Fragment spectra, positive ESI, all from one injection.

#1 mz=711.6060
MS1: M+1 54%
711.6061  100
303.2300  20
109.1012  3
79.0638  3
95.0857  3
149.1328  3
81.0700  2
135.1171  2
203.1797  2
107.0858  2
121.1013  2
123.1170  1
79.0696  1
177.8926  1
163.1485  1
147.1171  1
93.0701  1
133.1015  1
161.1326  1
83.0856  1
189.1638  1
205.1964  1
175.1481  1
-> C48H80NaO2+; most likely C48H80O2 as [M+Na]+. No structure assigned. Likely class: Steroids and steroid derivatives. Another ion of the same compound would help confirm this. Elutes at 621 s. Energy setting: 30.
Annotated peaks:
  81.0700 = C6H9+
  93.0701 = C7H9+
  95.0857 = C7H11+
  107.0858 = C8H11+
  109.1012 = C8H13+
  123.1170 = C9H15+
  133.1015 = C10H13+
  135.1171 = C10H15+
  147.1171 = C11H15+
  149.1328 = C11H17+
  163.1485 = C12H19+
  203.1797 = C15H23+
  303.2300 = C18H32NaO2+
  711.6061 = precursor

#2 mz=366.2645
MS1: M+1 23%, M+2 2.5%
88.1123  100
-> The ion is C21H36NO4+. Elutes at 622 s. Energy setting: 30.
Annotated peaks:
  88.1123 = C5H14N+

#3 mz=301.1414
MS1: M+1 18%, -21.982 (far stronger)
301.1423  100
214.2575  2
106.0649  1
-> The ion is C16H22NaO4+. Another ion of the same compound would help confirm this. Elutes at 624 s. Energy setting: 30.

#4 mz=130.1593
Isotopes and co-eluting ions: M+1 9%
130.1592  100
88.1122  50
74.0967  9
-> The ion is C8H20N+. Likely class: Organonitrogen compounds. Elutes at 625 s. Energy setting: 30.
Annotated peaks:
  74.0967 = C4H12N+ loss of C4H8
  88.1122 = C5H14N+ loss of C3H6
  130.1592 = precursor

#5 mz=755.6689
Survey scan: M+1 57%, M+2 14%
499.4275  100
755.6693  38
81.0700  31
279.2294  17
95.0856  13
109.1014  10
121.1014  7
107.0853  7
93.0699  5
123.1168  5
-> C51H88NaO2+; most likely C51H88O2 as [M+Na]+. No structure assigned. Another ion of the same compound would help confirm this. Elutes at 626 s. Energy setting: 30.
Annotated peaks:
  81.0700 = C6H9+
  93.0699 = C7H9+
  95.0856 = C7H11+
  107.0853 = C8H11+
  109.1014 = C8H13+
  123.1168 = C9H15+
  279.2294 = C16H32NaO2+
  755.6693 = precursor

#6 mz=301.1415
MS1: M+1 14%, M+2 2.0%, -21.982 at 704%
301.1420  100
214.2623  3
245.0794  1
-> The ion is C16H22NaO4+. This scan alone may not settle the call. Elutes at 627 s. Energy setting: 30.

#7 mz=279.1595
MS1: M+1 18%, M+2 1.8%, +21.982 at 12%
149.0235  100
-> [M+H]+ of C16H22O4; a weak lead is Dibutyl phthalate, CCCCOC(=O)c1ccccc1C(=O)OCCCC or something close to it. Likely class: Benzene and substituted derivatives. Elutes at 627 s. Energy setting: 30.
Possible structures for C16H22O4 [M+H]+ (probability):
  Dibutyl phthalate, CCCCOC(=O)c1ccccc1C(=O)OCCCC: 48%
  Diisobutyl phthalate, CC(C)COC(=O)c1ccccc1C(=O)OCC(C)C: 6%
  Octyl hydrogen phthalate, CCCCCCCCOC(=O)c1ccccc1C(=O)O: 5%
  Butyl isobutyl phthalate, CCCCOC(=O)c1ccccc1C(=O)OCC(C)C: 3%
  other: 38%
Annotated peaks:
  149.0235 = C8H5O3+

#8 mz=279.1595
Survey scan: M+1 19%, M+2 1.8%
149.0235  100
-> [M+H]+ of C16H22O4; a weak lead is Dibutyl phthalate, CCCCOC(=O)c1ccccc1C(=O)OCCCC or something close to it. Likely class: Benzene and substituted derivatives. Elutes at 630 s. Energy setting: 30.
Possible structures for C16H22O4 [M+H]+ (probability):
  Dibutyl phthalate, CCCCOC(=O)c1ccccc1C(=O)OCCCC: 48%
  Diisobutyl phthalate, CC(C)COC(=O)c1ccccc1C(=O)OCC(C)C: 7%
  Octyl hydrogen phthalate, CCCCCCCCOC(=O)c1ccccc1C(=O)O: 5%
  other: 40%
Annotated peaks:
  149.0235 = C8H5O3+

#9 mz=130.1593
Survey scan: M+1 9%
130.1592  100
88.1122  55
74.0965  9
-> The ion is C8H20N+. Likely class: Organonitrogen compounds. Elutes at 630 s. Energy setting: 30.
Annotated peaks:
  74.0965 = C4H12N+ loss of C4H8
  88.1122 = C5H14N+ loss of C3H6
  130.1592 = precursor

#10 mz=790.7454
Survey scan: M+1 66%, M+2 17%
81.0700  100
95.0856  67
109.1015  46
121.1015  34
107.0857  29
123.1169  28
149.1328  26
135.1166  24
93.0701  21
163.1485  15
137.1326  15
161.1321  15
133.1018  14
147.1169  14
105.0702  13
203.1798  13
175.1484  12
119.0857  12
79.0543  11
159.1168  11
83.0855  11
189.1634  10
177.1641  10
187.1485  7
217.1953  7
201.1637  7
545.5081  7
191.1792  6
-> Best ion formula, uncertain: C54H96NO2+. Elutes at 636 s. Energy setting: 30.
Annotated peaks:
  79.0543 = C6H7+
  81.0700 = C6H9+
  83.0855 = C6H11+
  93.0701 = C7H9+
  95.0856 = C7H11+
  105.0702 = C8H9+
  107.0857 = C8H11+
  109.1015 = C8H13+
  119.0857 = C9H11+
  123.1169 = C9H15+
  133.1018 = C10H13+
  135.1166 = C10H15+
  137.1326 = C10H17+
  147.1169 = C11H15+
  149.1328 = C11H17+
  159.1168 = C12H15+
  161.1321 = C12H17+
  163.1485 = C12H19+
  175.1484 = C13H19+
  177.1641 = C13H21+
  187.1485 = C14H19+
  189.1634 = C14H21+
  191.1792 = C14H23+
  201.1637 = C15H21+
  203.1798 = C15H23+
  217.1953 = C16H25+
  545.5081 = C40H65+

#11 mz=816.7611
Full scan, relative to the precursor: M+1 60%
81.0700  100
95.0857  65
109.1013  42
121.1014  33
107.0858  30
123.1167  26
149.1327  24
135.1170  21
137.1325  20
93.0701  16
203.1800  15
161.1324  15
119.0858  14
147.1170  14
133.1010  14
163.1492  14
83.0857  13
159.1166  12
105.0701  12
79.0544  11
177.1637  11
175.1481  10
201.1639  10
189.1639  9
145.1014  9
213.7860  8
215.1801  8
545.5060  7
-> Small ions: 161.1324 C12H17+, 159.1166 C12H15+, 149.1327 C11H17+, 147.1170 C11H15+, 145.1014 C11H13+, 137.1325 C10H17+, 135.1170 C10H15+, 133.1010 C10H13+, 123.1167 C9H15+, 119.0858 C9H11+, 109.1013 C8H13+, 107.0858 C8H11+, 105.0701 C8H9+, 95.0857 C7H11+, 93.0701 C7H9+, 83.0857 C6H11+, 81.0700 C6H9+, 79.0544 C6H7+. No formula scored well. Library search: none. Elutes at 637 s. Energy setting: 30.

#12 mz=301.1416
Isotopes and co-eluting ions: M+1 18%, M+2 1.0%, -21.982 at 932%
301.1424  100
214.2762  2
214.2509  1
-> The ion is C16H22NaO4+. Another ion of the same compound would help confirm this. Elutes at 637 s. Energy setting: 30.

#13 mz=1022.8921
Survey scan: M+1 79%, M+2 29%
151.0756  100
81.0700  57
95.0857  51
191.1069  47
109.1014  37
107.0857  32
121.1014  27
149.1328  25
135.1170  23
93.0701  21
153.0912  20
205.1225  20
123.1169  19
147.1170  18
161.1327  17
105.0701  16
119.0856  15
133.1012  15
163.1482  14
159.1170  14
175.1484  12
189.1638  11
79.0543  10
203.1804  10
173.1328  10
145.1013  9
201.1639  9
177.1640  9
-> Small ions: 173.1328 C13H17+, 163.1482 C12H19+, 161.1327 C12H17+, 159.1170 C12H15+, 153.0912 C9H13O2+, 151.0756 C9H11O2+, 149.1328 C11H17+, 147.1170 C11H15+, 145.1013 C11H13+, 135.1170 C10H15+, 133.1012 C10H13+, 123.1169 C9H15+, 119.0856 C9H11+, 109.1014 C8H13+, 107.0857 C8H11+, 105.0701 C8H9+, 95.0857 C7H11+, 93.0701 C7H9+, 81.0700 C6H9+, 79.0543 C6H7+. No formula scored well. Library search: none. Elutes at 639 s. Energy setting: 30.

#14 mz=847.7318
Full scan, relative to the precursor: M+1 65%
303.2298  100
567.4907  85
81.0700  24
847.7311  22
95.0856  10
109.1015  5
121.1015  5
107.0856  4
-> Small ions: 109.1015 C8H13+, 95.0856 C7H11+, 81.0700 C6H9+. No formula scored well. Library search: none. Elutes at 639 s. Energy setting: 30.

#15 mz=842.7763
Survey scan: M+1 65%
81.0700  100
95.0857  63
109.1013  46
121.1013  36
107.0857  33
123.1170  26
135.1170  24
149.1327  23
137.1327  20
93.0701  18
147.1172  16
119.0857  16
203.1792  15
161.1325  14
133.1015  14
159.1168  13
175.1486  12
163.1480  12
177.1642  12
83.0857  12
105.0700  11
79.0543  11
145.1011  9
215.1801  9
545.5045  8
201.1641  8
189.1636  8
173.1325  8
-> Best ion formula, uncertain: C58H100NO2+. Elutes at 641 s. Energy setting: 30.
Annotated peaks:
  79.0543 = C6H7+
  81.0700 = C6H9+
  83.0857 = C6H11+
  93.0701 = C7H9+
  95.0857 = C7H11+
  105.0700 = C8H9+
  107.0857 = C8H11+
  109.1013 = C8H13+
  119.0857 = C9H11+
  123.1170 = C9H15+
  133.1015 = C10H13+
  135.1170 = C10H15+
  137.1327 = C10H17+
  145.1011 = C11H13+
  147.1172 = C11H15+
  149.1327 = C11H17+
  159.1168 = C12H15+
  161.1325 = C12H17+
  163.1480 = C12H19+
  173.1325 = C13H17+
  175.1486 = C13H19+
  177.1642 = C13H21+
  189.1636 = C14H21+
  201.1641 = C15H21+
  203.1792 = C15H23+
  215.1801 = C16H23+

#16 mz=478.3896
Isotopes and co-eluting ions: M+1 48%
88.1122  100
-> The ion is C29H52NO4+. Likely class: Steroids and steroid derivatives. This scan alone may not settle the call. Elutes at 642 s. Energy setting: 30.
Annotated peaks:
  88.1122 = C5H14N+

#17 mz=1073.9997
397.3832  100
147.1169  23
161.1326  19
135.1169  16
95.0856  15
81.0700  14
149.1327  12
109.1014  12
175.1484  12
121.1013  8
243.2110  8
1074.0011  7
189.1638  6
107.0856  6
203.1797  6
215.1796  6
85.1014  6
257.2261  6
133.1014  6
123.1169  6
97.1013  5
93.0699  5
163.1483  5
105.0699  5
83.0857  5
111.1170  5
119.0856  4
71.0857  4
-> Small ions: 161.1326 C12H17+, 149.1327 C11H17+, 147.1169 C11H15+, 135.1169 C10H15+, 133.1014 C10H13+, 123.1169 C9H15+, 109.1014 C8H13+, 107.0856 C8H11+, 97.1013 C7H13+, 95.0856 C7H11+, 85.1014 C6H13+, 81.0700 C6H9+. No formula scored well. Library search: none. Elutes at 642 s. Energy setting: 30.

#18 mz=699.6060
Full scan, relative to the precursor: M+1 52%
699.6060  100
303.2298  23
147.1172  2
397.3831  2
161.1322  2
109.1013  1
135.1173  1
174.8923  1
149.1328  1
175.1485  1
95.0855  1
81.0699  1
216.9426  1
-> [M+Na]+ of C47H80O2; probably SE 29:1/18:2, CCCCCC=CCC=CCCCCCCCC(=O)OC1CCC2(C)C(=CCC3C2CCC2(C)C(C(C)CCC(CC)C(C)C)CCC32)C1 or a near isomer. Likely class: Steroids and steroid derivatives. Elutes at 644 s. Energy setting: 30.
Possible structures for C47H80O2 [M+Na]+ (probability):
  SE 29:1/18:2, CCCCCC=CCC=CCCCCCCCC(=O)OC1CCC2(C)C(=CCC3C2CCC2(C)C(C(C)CCC(CC)C(C)C)CCC32)C1: 80%
  other: 20%
Annotated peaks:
  95.0855 = C7H11+
  109.1013 = C8H13+
  135.1173 = C10H15+
  147.1172 = C11H15+
  149.1328 = C11H17+
  161.1322 = C12H17+
  175.1485 = C13H19+
  303.2298 = C18H32NaO2+
  397.3831 = C29H49+
  699.6060 = precursor

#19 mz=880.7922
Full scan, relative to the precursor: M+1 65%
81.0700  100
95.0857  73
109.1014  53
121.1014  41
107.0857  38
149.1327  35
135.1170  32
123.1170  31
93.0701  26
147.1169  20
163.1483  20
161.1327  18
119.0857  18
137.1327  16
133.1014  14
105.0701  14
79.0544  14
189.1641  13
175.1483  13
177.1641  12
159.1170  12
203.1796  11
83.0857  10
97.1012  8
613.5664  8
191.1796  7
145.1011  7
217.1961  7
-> Small ions: 163.1483 C12H19+, 161.1327 C12H17+, 159.1170 C12H15+, 149.1327 C11H17+, 147.1169 C11H15+, 145.1011 C11H13+, 137.1327 C10H17+, 135.1170 C10H15+, 133.1014 C10H13+, 123.1170 C9H15+, 119.0857 C9H11+, 109.1014 C8H13+, 107.0857 C8H11+, 105.0701 C8H9+, 97.1012 C7H13+, 95.0857 C7H11+, 93.0701 C7H9+, 83.0857 C6H11+, 81.0700 C6H9+, 79.0544 C6H7+. No formula scored well. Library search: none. Elutes at 644 s. Energy setting: 30.

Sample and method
Sample origin: Arabidopsis thaliana
Mass spectrometer: Thermo Q Exactive HF hybrid Orbitrap
This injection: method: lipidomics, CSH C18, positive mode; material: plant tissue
Study: Arabidopsis Nit1 knockout metabolomics
